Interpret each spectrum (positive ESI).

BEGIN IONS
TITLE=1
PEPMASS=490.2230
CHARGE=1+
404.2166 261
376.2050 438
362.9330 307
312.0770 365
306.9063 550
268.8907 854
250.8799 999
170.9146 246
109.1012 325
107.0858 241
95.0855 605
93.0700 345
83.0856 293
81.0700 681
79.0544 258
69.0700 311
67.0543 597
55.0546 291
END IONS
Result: Small ions: 109.1012 C8H13+, 107.0858 C8H11+, 95.0855 C7H11+, 93.0700 C7H9+, 83.0856 C6H11+, 81.0700 C6H9+, 79.0544 C6H7+, 69.0700 C5H9+, 67.0543 C5H7+, 55.0546 C4H7+. RT = 3.0 min

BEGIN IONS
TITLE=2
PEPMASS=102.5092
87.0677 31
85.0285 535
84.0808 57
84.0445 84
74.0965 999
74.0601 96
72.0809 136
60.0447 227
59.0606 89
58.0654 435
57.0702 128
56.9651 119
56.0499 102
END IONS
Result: No annotation. RT = 3.1 min

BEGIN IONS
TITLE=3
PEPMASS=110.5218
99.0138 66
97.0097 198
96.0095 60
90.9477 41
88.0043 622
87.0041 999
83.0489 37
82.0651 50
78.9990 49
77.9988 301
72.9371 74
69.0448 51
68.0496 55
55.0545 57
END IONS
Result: No confident match or formula. RT = 3.1 min

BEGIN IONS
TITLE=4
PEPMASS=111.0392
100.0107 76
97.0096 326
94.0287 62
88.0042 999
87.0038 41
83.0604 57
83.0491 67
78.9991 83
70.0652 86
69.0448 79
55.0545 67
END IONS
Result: Unknown. RT = 3.1 min

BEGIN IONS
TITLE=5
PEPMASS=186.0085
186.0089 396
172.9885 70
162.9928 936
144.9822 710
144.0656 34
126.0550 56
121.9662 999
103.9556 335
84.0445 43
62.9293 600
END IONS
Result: Reads as inorganic or metal-containing ion. (p = 0.80). RT = 3.1 min

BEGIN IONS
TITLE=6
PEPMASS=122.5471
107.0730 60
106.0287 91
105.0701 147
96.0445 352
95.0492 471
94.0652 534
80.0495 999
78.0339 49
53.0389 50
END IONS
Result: Unknown. RT = 3.2 min

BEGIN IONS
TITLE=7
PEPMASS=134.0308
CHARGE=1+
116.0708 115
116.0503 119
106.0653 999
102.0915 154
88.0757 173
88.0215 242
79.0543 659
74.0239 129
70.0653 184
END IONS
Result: Small ions: 74.0239 C2H4NO2+. RT = 3.3 min

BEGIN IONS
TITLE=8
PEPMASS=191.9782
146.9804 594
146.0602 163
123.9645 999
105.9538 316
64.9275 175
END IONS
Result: Ranked ion formulas (unconfirmed): C5H6NO3S2+, score 0.78. Top candidate: [M+H]+ of C5H5NO3S2. RT = 3.3 min

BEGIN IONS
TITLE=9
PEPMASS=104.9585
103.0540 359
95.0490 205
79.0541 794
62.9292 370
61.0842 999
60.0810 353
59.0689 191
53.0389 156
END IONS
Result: No annotation. RT = 3.3 min

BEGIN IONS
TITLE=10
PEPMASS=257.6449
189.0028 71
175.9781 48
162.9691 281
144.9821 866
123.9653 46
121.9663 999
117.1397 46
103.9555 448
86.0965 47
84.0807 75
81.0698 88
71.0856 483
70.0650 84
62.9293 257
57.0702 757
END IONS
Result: Small ions: 57.0702 C4H9+. RT = 3.5 min

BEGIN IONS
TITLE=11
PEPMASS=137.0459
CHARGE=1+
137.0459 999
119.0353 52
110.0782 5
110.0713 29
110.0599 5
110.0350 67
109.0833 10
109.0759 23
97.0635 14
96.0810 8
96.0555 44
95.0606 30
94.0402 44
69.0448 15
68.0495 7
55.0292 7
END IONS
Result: [M+H]+ of C5H4N4O; best candidate, uncertain: Hypoxanthine, Oc1ncnc2nc[nH]c12. Class: Imidazopyrimidines. (p = 0.66). RT = 3.7 min.
Chance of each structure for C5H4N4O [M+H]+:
  Hypoxanthine, Oc1ncnc2nc[nH]c12, p=66%
  Allopurinol, Oc1ncnc2n[nH]cc12, p=5%
  something else, p=29%
Annotated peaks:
  137.0459 C5H5N4O+ precursor
  119.0353 C5H3N4+
  110.0350 C4H4N3O+
  94.0402 C4H4N3+
  69.0448 C3H5N2+
  55.0292 C2H3N2+

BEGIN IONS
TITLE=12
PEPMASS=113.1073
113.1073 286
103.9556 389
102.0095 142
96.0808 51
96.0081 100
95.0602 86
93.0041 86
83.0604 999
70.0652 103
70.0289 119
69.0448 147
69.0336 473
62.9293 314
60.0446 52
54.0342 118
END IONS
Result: Ion C6H13N2+, likely [M+H]+ of C6H12N2; structure open. RT = 3.7 min

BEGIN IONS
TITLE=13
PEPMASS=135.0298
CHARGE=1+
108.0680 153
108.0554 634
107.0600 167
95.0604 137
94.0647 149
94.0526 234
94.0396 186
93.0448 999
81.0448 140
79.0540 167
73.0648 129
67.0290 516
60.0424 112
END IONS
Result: Small ions: 67.0290 C3H3N2+. RT = 3.8 min

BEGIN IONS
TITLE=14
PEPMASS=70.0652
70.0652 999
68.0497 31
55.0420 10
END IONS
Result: The ion is C4H8N+. RT = 4.0 min

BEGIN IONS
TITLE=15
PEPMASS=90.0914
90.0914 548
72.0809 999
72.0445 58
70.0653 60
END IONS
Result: [M+H]+ of C4H11NO, probably Dimethylethanolamine, CN(C)CCO. Class: Organonitrogen compounds. (p = 0.77). RT = 4.1 min.
Chance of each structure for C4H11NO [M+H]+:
  Dimethylethanolamine, CN(C)CCO, p=77%
  something else, p=23%
Annotated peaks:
  90.0914 C4H12NO+ precursor
  72.0809 C4H10N+

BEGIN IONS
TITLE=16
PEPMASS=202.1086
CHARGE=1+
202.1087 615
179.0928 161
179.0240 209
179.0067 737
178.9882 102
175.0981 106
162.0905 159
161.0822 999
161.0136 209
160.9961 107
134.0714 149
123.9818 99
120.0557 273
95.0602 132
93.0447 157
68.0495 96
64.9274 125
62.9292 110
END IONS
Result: Tentative composition C10H12N5+. (p = 0.76). RT = 4.1 min.
Annotated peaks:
  202.1087 C10H12N5+ precursor
  175.0981 C9H11N4+
  162.0905 C8H10N4+•
  161.0822 C8H9N4+
  134.0714 C7H8N3+
  120.0557 C6H6N3+
  95.0602 C5H7N2+
  93.0447 C5H5N2+
  68.0495 C4H6N+

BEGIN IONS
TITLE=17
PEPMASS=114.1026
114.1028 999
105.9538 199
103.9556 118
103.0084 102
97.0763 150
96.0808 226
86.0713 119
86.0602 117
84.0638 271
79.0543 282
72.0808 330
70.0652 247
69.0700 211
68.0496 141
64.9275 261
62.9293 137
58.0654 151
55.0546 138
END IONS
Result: Tentative composition C5H12N3+. RT = 4.3 min

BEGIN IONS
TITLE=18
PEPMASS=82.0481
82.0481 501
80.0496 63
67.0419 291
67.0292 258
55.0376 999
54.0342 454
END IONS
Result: Precursor loses HCN to 55.0376. RT = 4.5 min

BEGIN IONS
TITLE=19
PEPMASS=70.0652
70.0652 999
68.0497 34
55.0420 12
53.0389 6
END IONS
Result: The ion is C4H8N+. RT = 4.5 min

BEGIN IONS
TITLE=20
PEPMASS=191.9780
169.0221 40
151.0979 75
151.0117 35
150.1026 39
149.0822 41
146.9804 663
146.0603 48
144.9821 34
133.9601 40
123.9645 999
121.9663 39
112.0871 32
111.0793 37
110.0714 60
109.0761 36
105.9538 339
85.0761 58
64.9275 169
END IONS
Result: Ranked ion formulas (unconfirmed): C5H6NO3S2+, score 0.25. RT = 4.7 min

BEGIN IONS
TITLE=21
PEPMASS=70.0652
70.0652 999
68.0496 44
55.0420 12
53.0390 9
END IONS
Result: The ion is C4H8N+. RT = 5.3 min

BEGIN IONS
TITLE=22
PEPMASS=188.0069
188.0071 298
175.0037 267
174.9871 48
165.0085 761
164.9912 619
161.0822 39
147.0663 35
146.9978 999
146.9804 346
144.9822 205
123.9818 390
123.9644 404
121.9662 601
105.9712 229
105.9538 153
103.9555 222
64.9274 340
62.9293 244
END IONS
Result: Reads as inorganic or metal-containing ion. (p = 0.80). RT = 5.4 min

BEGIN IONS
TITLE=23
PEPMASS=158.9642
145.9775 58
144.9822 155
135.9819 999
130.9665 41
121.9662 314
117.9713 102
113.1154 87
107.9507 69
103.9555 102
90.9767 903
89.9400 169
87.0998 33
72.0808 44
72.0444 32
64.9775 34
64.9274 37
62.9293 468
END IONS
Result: Reads as inorganic or metal-containing ion. (p = 0.80). RT = 5.6 min

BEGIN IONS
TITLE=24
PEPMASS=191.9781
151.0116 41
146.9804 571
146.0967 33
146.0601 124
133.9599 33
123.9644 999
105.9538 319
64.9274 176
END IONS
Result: Ranked ion formulas (unconfirmed): C5H6NO3S2+, score 0.74. Top candidate: [M+H]+ of C5H5NO3S2. RT = 5.6 min

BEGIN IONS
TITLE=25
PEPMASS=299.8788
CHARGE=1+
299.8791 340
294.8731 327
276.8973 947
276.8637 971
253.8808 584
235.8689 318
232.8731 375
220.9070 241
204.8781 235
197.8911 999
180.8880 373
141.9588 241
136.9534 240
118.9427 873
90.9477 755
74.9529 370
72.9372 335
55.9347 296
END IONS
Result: Reads as inorganic or metal-containing ion. (p = 0.80). RT = 5.9 min

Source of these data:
MS platform: Q Exactive
Study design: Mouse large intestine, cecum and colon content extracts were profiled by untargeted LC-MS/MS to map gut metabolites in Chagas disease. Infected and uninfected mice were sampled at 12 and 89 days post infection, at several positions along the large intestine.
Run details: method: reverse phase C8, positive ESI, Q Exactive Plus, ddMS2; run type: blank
Dataset: Mice GIMap Large-Intestine Positive
